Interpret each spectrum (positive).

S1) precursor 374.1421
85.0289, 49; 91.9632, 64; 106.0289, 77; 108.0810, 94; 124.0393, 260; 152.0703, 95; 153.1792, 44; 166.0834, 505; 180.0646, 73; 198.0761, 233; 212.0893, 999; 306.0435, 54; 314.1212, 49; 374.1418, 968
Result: Formula candidates: C14H25NNaO9+, score 0.66. If right, neutral C14H25NO9, [M+Na]+. If C14H25NNaO9+: assigned ions: 314.1212 C12H21NNaO7+, 212.0893 C8H15NNaO4+, 198.0761 C9H12NO4+, 166.0834 C7H13NNaO2+, 152.0703 C8H10NO2+, 124.0393 C6H6NO2+, 108.0810 C7H10N+, 106.0289 C6H4NO+, 85.0289 C4H5O2+. Precursor loses C6H10O5 to 212.0893. Retention time: 26 s.

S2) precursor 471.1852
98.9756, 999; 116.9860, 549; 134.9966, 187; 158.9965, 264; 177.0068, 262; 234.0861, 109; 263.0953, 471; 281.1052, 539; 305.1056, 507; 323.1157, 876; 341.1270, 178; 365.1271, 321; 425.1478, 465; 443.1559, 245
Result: Tentative composition C20H32NaO11+. This scan alone may not settle the call. Some main peaks are unassigned, so the spectrum may be mixed. Retention time: 68 s.

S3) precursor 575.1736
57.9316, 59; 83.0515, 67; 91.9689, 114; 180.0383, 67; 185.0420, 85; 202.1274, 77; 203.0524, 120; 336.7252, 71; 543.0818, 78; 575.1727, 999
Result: Tentative composition C26H32NaO13+. Retention time: 73 s.

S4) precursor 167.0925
56.0502, 28; 59.0610, 61 C2H7N2+ (loss of C5H4N2O); 84.0811, 20; 85.0764, 22; 109.0759, 85 C6H9N2+ (loss of CH2N2O); 110.0842, 26; 111.0796, 18; 111.0916, 22; 112.0870, 28; 124.0867, 28; 125.0821, 999 C5H9N4+ (loss of C2H2O); 126.1023, 30; 150.1020, 85; 167.0923, 136 precursor
Result: C7H11N4O+; most likely C7H10N4O as [M+H]+. No structure assigned. Likely class: Organonitrogen compounds. (p = 0.90). Retention time: 489 s.
Structure candidates for C7H10N4O [M+H]+, most likely first: 9% CC(=O)Nc1nc(C)nc(C)n1 (in silico) | 5% CC(=O)Nc1nnc(C)c(C)n1 (in silico) | 4% N-(4-amino-2-methylpyrimidin-5-yl)acetamide, CC(=O)Nc1cnc(C)nc1N | 82% something else

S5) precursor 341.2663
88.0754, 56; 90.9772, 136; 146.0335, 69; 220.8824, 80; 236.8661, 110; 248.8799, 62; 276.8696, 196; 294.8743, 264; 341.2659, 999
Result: Tentative composition C18H38NaO4+. This ion alone may not settle the call. Retention time: 504 s.

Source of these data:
Organism: Solanum tuberosum
Acquired on: Orbitrap
Sample: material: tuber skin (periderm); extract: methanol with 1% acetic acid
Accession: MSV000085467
